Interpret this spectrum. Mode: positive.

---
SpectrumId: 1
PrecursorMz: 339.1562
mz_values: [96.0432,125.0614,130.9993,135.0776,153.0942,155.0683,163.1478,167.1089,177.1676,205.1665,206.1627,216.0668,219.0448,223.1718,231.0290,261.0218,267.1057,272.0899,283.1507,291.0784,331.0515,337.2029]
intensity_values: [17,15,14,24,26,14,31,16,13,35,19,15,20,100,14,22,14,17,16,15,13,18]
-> By mass alone: 163.1478 C12H19+. It comes off at 236 s.

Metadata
Species: Homo sapiens
MS platform: maXis 4G
Preparation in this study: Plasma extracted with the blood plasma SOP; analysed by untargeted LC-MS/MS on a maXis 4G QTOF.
Material: blood plasma
Clinical group: liver cirrhosis
Project: Nobel twin study blood plasma
MassIVE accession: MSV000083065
